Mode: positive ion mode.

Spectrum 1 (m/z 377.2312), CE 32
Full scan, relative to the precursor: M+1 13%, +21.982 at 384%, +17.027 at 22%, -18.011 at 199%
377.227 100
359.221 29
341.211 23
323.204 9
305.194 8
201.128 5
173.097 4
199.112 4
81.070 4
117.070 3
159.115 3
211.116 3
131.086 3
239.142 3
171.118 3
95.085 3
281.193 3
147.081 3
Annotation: Neutral losses: H2O to 359.221, 2 H2O to 341.211. Fragments with one fitting formula: 117.070 C9H9+, 81.070 C6H9+. Retention 11.1 min.

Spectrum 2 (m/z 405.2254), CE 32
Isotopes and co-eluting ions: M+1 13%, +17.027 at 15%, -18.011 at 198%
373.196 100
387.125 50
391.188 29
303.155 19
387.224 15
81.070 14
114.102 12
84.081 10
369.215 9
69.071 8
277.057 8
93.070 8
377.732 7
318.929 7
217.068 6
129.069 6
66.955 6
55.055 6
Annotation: Fragments with one fitting formula: 129.069 C10H9+, 114.102 C5H12N3+, 93.070 C7H9+, 84.081 C5H10N+, 81.070 C6H9+, 55.055 C4H7+. Retention 11.1 min.

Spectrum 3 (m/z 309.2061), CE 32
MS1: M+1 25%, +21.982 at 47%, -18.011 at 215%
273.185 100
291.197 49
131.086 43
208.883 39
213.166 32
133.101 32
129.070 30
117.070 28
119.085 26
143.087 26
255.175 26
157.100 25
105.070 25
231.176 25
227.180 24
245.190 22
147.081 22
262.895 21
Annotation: Neutral losses: H2O to 291.197, 2 H2O to 273.185, 3 H2O to 255.175, CH2O2 + H2O to 245.190. Fragments with one fitting formula: 133.101 C10H13+, 131.086 C10H11+, 119.085 C9H11+, 117.070 C9H9+, 105.070 C8H9+. Retention 11.1 min.

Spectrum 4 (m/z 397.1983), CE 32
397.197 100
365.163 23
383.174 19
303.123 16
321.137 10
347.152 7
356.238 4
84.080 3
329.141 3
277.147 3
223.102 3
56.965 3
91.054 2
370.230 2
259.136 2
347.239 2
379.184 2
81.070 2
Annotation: Fragments with one fitting formula: 91.054 C7H7+, 84.080 C5H10N+, 81.070 C6H9+. Commonly read as 84.080 (lysine or pipecolate immonium), though other structures fit. The spectrum may be mixed. Retention 11.2 min.

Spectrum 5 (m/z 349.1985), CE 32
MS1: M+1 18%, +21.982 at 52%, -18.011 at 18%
349.197 100 C18H30NaO5+ (precursor)
331.188 17 C18H28NaO4+ (H2O lost)
313.178 4
295.169 1
123.914 1
Annotation: Ion formula probably C18H30NaO5+. This scan alone may not settle the call. Retention 11.2 min.

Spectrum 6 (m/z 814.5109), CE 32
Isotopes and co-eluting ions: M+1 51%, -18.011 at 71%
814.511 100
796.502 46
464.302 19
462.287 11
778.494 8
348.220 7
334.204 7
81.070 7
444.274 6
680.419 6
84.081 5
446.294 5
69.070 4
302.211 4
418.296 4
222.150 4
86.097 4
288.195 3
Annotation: Neutral losses: H2O to 796.502. Fragments with one fitting formula: 86.097 C5H12N+, 84.081 C5H10N+, 81.070 C6H9+, 69.070 C5H9+. Retention 11.2 min.

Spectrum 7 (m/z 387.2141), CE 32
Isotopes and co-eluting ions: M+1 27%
355.188 100 C20H28NaO4+ (CH4O lost)
313.142 4 C17H22NaO4+ (C4H10O lost)
Annotation: Ion formula probably C21H32NaO5+. This scan alone may not settle the call. Retention 11.2 min.

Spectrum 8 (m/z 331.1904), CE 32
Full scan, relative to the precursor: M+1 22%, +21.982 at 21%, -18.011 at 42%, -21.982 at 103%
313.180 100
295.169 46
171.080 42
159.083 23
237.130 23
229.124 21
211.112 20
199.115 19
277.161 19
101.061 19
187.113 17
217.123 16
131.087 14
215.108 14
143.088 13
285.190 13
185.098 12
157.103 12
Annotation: Composition C20H27O4+; not identified further. This scan alone may not settle the call. Retention 11.2 min.

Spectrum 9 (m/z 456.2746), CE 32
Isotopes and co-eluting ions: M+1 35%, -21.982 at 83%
456.275 100 C27H38NO5+ (precursor)
202.087 20 C12H12NO2+
84.081 7 C5H10N+
356.182 6
446.785 5
447.291 5
438.269 4
272.129 4 C16H18NO3+
81.070 4 C6H9+
412.290 4
410.267 4
203.094 3 C12H13NO2+•
437.778 3
310.178 3 C17H26O5+•
110.070 3
86.096 3 C5H12N+
120.080 2 C8H10N+
215.095 2 C13H13NO2+•
Annotation: Ion formula probably C27H38NO5+. Retention 11.2 min.

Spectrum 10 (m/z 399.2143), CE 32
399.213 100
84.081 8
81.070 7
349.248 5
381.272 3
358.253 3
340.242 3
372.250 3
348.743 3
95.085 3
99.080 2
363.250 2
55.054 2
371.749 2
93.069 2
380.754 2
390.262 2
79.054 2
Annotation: Fragments with one fitting formula: 99.080 C6H11O+, 95.085 C7H11+, 93.069 C7H9+, 84.081 C5H10N+, 81.070 C6H9+, 79.054 C6H7+, 55.054 C4H7+. Commonly read as 84.081 (lysine or pipecolate immonium), though other structures fit. The spectrum may be mixed. Retention 11.2 min.

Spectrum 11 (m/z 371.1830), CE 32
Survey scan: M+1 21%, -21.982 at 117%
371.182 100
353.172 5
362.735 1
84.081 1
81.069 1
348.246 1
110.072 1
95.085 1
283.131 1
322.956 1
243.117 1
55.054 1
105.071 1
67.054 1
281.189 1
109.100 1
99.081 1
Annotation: Neutral losses: H2O to 353.172. Fragments with one fitting formula: 110.072 C5H8N3+, 95.085 C7H11+, 84.081 C5H10N+, 81.069 C6H9+, 55.054 C4H7+. Commonly read as 84.081 (lysine or pipecolate immonium), though other structures fit. Retention 11.2 min.

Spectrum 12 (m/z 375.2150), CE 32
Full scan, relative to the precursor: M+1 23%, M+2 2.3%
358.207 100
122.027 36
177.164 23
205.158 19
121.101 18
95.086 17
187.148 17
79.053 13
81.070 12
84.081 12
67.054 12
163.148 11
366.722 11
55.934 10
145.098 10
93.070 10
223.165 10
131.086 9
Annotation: Fragments with one fitting formula: 163.148 C12H19+, 131.086 C10H11+, 121.101 C9H13+, 95.086 C7H11+, 93.070 C7H9+, 84.081 C5H10N+, 81.070 C6H9+, 67.054 C5H7+. Retention 11.2 min.

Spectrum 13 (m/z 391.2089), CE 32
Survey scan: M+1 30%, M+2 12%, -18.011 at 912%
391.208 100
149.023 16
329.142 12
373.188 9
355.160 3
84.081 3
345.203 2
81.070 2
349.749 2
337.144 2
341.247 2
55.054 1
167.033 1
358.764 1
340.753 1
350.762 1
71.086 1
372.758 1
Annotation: Neutral losses: CH2O2 to 345.203. Fragments with one fitting formula: 84.081 C5H10N+, 81.070 C6H9+, 71.086 C5H11+, 55.054 C4H7+. Commonly read as 84.081 (lysine or pipecolate immonium), though other structures fit. Retention 11.2 min.

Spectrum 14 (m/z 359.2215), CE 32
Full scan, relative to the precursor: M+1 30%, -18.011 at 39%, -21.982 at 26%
359.220 100 C22H31O4+ (precursor)
341.211 71 C22H29O3+ (H2O lost)
323.203 32
93.070 14 C7H9+
81.070 12 C6H9+
159.117 12 C12H15+
183.118 11
117.071 11 C9H9+
201.129 10
217.122 10 C14H17O2+
131.086 10 C10H11+
305.192 10
169.102 10 C13H13+
105.070 9 C8H9+
91.055 9 C7H7+
173.097 9 C12H13O+
145.065 9 C10H9O+
121.065 9 C8H9O+
Annotation: [M+H]+ of C22H30O4; probably Canrenoic acid, CC12CCC(=O)C=C1C=CC1C2CCC2(C)C1CCC2(O)CCC(=O)O or a near isomer. Retention 11.2 min.
Chance of each structure: Canrenoic acid, CC12CCC(=O)C=C1C=CC1C2CCC2(C)C1CCC2(O)CCC(=O)O as [M+H]+, p=0.46; CCC=CCC(O)C=CC1C(=O)CC(O)C1CC=CCC=CCCC(=O)O as [M+H-H2O]+, p=0.08; CCC1C(O)CC(=O)C1C=CC(O)CC=CCC=CCC=CCCC(=O)O as [M+H-H2O]+, p=0.04; CCC=CCC=CCC1C(=O)CC(O)C1C=CC(O)CC=CCCC(=O)O as [M+H-H2O]+, p=0.03; not listed, p=0.39

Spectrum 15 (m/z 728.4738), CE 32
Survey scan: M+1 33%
728.473 100 C42H66NO9+ (precursor)
378.261 21
710.462 18 C42H64NO8+ (H2O lost)
394.259 10 C22H36NO5+
152.107 8 C9H14NO+
392.246 8
278.178 7
266.175 7 C15H24NO3+
138.092 7 C8H12NO+
376.250 5 C22H34NO4+
110.072 5
264.160 5 C15H22NO3+
178.124 4 C11H16NO+
80.946 4
80.937 3
360.263 3
365.883 3
139.099 3
Annotation: Ion formula probably C42H66NO9+. Retention 11.2 min.

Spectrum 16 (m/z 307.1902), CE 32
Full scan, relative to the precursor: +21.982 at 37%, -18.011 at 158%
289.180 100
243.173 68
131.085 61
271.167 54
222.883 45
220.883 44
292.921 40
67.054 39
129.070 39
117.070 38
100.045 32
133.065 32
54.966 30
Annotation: Composition C18H27O4+; not identified further. Retention 11.2 min.

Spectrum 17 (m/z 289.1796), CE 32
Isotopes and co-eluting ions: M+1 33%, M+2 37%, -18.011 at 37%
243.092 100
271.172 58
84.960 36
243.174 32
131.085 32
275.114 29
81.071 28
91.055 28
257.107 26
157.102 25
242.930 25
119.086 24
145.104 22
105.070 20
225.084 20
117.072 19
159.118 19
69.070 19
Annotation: Composition C18H25O3+; not identified further. Retention 11.2 min.

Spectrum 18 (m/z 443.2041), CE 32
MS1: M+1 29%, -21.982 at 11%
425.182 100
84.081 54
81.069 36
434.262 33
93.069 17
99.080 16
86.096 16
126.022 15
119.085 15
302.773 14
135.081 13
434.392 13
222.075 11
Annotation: Fragments with one fitting formula: 135.081 C9H11O+, 84.081 C5H10N+. Commonly read as 84.081 (lysine or pipecolate immonium), though other structures fit. Retention 11.2 min.

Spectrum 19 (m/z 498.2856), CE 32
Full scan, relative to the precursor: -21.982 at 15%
498.286 100 C29H40NO6+ (precursor)
480.278 5
370.201 5 C22H28NO4+
93.070 4 C7H9+
83.086 3 C6H11+
452.283 3
256.134 2 C16H18NO2+
111.080 2 C7H11O+
55.054 2 C4H7+
324.197 2 C21H26NO2+
110.071 2
84.081 2 C5H10N+
107.049 2 C7H7O+
91.054 2 C7H7+
69.070 2 C5H9+
81.070 2 C6H9+
434.268 1 C25H38O6+•
489.781 1
Annotation: Composition C29H40NO6+; not identified further. Retention 11.2 min.

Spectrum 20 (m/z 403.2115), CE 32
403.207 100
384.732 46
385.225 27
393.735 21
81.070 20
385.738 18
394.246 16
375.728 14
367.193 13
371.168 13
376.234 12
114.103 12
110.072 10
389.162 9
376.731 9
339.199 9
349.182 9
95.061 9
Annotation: Fragments with one fitting formula: 114.103 C5H12N3+, 110.072 C5H8N3+, 95.061 C5H7N2+, 81.070 C6H9+. Commonly read as 110.072 (histidine immonium), though other structures fit. The spectrum may be mixed. Retention 11.2 min.

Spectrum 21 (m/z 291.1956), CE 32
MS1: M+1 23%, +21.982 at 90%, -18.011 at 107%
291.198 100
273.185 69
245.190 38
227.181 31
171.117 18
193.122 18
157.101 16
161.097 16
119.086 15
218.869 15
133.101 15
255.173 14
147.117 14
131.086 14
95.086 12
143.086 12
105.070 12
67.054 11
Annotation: Neutral losses: H2O to 273.185, CH2O2 to 245.190, CH2O2 + H2O to 227.181. Fragments with one fitting formula: 171.117 C13H15+, 157.101 C12H13+, 147.117 C11H15+, 133.101 C10H13+, 131.086 C10H11+, 119.086 C9H11+, 105.070 C8H9+, 95.086 C7H11+, 67.054 C5H7+. Retention 11.2 min.

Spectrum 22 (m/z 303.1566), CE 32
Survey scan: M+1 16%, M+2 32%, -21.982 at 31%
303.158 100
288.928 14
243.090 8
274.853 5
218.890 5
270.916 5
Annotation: Composition C16H24NaO4+; not identified further. This scan alone may not settle the call. Retention 11.2 min.

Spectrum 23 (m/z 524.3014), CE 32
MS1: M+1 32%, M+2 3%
524.301 100 C31H42NO6+ (precursor)
133.089 19
424.212 8 C25H30NO5+
144.081 5 C10H10N+
121.065 4 C8H9O+
326.139 3 C19H20NO4+
297.135 3
244.170 3 C16H22NO+
506.293 2 C31H40NO5+ (H2O lost)
190.087 2 C11H12NO2+
134.096 2 C9H12N+
296.131 2
378.208 2 C24H28NO3+
132.081 2 C9H10N+
408.216 2 C25H30NO4+
284.129 1 C17H18NO3+
478.293 1
81.070 1 C6H9+
Annotation: Ion formula probably C31H42NO6+. Retention 11.3 min.

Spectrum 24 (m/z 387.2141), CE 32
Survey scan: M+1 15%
355.188 100 C20H28NaO4+ (CH4O lost)
Annotation: Ion formula probably C21H32NaO5+. This scan alone may not settle the call. Retention 11.3 min.

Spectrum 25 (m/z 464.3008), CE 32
464.303 100 C26H42NO6+ (precursor)
84.081 22 C5H10N+
446.292 15 C26H40NO5+ (H2O lost)
455.296 10
222.148 8
86.097 7 C5H12N+
454.798 7
445.793 6
81.070 6 C6H9+
418.300 6
455.803 6
130.087 5 C6H12NO2+
69.070 5 C5H9+
432.283 4
130.050 4 C5H8NO3+
432.802 3
55.054 3 C4H7+
87.055 3
Annotation: Ion formula probably C26H42NO6+. This scan alone may not settle the call. The spectrum may be mixed. Retention 11.3 min.

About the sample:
Species: Homo sapiens
Instrument: Thermo Q Exactive HF-X Orbitrap
Preparation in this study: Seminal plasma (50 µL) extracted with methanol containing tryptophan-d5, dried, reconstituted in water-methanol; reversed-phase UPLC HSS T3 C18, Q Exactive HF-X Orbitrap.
Birth outcome: Not-live birth
Clinical group: low semen quality
Material: seminal plasma
Run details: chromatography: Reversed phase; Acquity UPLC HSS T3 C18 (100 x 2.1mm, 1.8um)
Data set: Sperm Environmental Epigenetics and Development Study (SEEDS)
